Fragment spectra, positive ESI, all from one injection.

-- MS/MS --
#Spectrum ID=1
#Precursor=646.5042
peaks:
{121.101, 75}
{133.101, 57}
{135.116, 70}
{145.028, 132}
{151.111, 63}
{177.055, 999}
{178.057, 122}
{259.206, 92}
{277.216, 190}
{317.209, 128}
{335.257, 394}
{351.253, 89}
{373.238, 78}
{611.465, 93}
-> Best ion formula, uncertain: C39H68NO6+. Observed at 617 s.
Assigned peaks: m/z 373.238 C23H33O4+ | m/z 351.253 C21H35O4+ | m/z 335.257 C21H35O3+ | m/z 277.216 C18H29O2+ | m/z 259.206 C18H27O+ | m/z 177.055 C10H9O3+ | m/z 151.111 C10H15O+ | m/z 145.028 C9H5O2+ | m/z 133.101 C10H13+ | m/z 121.101 C9H13+

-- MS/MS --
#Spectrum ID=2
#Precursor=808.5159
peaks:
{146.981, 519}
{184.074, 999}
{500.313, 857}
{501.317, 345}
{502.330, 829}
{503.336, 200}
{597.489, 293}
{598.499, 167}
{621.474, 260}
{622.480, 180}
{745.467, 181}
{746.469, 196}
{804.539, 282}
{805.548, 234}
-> A weak lead: PC 36:7;O2, C44H74NO10P, [M+H]+. Observed at 628 s.
Assigned peaks: m/z 745.467 C42H68NO8P+• | m/z 622.480 C33H69NO7P+ | m/z 621.474 C37H65O7+ | m/z 597.489 C39H65O4+ | m/z 502.330 C26H49NO6P+ | m/z 500.313 C26H47NO6P+ | m/z 184.074 C5H15NO4P+ | m/z 146.981 C3HNO6+•

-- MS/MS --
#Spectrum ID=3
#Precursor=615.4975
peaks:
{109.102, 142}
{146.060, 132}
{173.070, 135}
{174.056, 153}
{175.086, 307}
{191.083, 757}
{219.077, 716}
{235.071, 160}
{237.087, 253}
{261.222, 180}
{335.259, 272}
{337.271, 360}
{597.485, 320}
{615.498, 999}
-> Ion formula C39H67O5+; adduct and structure open. This scan alone may not settle the call. Much of the strong signal is not assigned to this ion. Observed at 631 s.

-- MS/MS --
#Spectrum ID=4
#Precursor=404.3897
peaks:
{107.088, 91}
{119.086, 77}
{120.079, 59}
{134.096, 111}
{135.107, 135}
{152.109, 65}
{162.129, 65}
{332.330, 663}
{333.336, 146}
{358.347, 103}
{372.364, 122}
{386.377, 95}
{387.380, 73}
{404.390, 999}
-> Losses from the precursor: CH4O to 372.364, C2H6O to 358.347. By mass alone: 134.096 C9H12N+, 119.086 C9H11+. Formula: undetermined. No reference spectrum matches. Observed at 634 s.

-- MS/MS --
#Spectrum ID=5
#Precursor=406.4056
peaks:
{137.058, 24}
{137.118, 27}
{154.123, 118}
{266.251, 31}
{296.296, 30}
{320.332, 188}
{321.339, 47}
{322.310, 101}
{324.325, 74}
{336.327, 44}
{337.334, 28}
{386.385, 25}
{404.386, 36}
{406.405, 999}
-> Ranked ion formulas (unconfirmed): C27H52NO+ (score 0.68, explains 61%). If right, neutral C27H51NO, [M+H]+. If C27H52NO+: assigned ions: 336.327 C22H42NO+, 324.325 C21H42NO+, 322.310 C21H40NO+, 320.332 C22H42N+, 296.296 C19H38NO+, 154.123 C9H16NO+. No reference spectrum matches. Observed at 637 s.

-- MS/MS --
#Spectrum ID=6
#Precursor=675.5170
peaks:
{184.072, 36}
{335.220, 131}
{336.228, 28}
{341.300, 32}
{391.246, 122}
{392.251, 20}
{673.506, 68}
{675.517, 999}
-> C39H72NaO7+; most likely C39H72O7 as [M+Na]+. No structure assigned. Observed at 638 s.
Assigned peaks: m/z 675.517 C39H72NaO7+ precursor | m/z 391.246 C21H36NaO5+ | m/z 335.220 C18H32NaO4+

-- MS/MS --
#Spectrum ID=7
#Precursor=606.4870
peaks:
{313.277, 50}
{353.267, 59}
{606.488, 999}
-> Best ion formula, uncertain: C38H65NNaO3+. This ion alone may not settle the call. Observed at 662 s.

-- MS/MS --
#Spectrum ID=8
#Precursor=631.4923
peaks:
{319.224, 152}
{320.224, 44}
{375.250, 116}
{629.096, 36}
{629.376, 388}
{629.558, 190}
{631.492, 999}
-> Ion formula C37H68NaO6+; adduct and structure open. This scan alone may not settle the call. Observed at 666 s.

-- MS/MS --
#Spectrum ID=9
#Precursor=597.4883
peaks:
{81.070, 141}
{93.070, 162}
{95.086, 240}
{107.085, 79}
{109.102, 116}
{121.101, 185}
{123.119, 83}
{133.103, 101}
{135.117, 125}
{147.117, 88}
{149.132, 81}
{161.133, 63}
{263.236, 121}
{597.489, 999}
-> Best ion formula, uncertain: C39H65O4+. Observed at 672 s.
Assigned peaks: m/z 597.489 C39H65O4+ precursor | m/z 161.133 C12H17+ | m/z 149.132 C11H17+ | m/z 147.117 C11H15+ | m/z 135.117 C10H15+ | m/z 121.101 C9H13+ | m/z 109.102 C8H13+ | m/z 107.085 C8H11+ | m/z 95.086 C7H11+ | m/z 93.070 C7H9+ | m/z 81.070 C6H9+

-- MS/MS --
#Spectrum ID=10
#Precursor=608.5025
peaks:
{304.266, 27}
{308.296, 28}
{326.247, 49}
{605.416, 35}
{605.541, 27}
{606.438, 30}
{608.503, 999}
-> Best ion formula, uncertain: C38H67NNaO3+. This ion alone may not settle the call. Observed at 687 s.

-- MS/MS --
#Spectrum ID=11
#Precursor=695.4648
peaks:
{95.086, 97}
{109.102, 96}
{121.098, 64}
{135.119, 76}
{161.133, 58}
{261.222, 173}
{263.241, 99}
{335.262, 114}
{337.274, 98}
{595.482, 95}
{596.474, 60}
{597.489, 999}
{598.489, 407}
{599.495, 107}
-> Losses from the precursor: H3PO4 to 597.489. By mass alone: 161.133 C12H17+, 95.086 C7H11+. Formula: undetermined. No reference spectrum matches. Observed at 689 s.

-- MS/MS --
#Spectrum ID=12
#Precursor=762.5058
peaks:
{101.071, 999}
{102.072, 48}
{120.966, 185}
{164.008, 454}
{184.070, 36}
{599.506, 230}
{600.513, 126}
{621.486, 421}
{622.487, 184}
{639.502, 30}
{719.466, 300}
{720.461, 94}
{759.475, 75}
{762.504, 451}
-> Ion formula C41H74NNaO8P+; adduct and structure open. This scan alone may not settle the call. Observed at 706 s.

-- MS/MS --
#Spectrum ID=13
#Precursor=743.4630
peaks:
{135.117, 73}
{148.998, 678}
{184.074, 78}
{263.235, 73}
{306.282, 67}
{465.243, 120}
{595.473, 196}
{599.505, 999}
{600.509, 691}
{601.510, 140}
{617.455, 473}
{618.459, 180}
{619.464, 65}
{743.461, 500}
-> C41H69NaO8P+; most likely C41H69O8P as [M+Na]+. No structure assigned. Observed at 744 s.
Assigned peaks: m/z 743.461 C41H69NaO8P+ precursor | m/z 599.505 C39H67O4+ | m/z 263.235 C16H32NaO+ | m/z 148.998 C2H7NaO4P+ | m/z 135.117 C10H15+
Candidates for C41H69O8P [M+Na]+, with the chance of each: CCC=CCC=CCC=CCCCCCCCC(=O)OCC(COP(=O)(O)OCC)OC(=O)CCCCCCCC=CCC=CCC=CCC (0.44) | CCC=CCC=CCC=CCCCCCCCCCC(=O)OC(COC(=O)CCCCCC=CCC=CCC=CCC)COP(=O)(O)OCC (0.13) | none of these (0.43)

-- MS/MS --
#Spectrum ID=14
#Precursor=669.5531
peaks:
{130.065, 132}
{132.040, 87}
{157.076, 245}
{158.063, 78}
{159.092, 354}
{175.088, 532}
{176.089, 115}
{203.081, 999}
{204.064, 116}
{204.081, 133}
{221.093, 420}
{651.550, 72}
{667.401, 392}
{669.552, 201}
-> By mass alone: 159.092 C10H11N2+, 157.076 C10H9N2+, 130.065 C9H8N+. Formula: undetermined. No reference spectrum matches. Observed at 754 s.

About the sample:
Source given for the study: food metagenome
Instrument: maXis
Preparation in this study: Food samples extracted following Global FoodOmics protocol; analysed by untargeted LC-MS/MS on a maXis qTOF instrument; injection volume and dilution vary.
Material: black chia seeds
Title: GFOP - subsets - Qemistree
Tags: food, global foodomics
MassIVE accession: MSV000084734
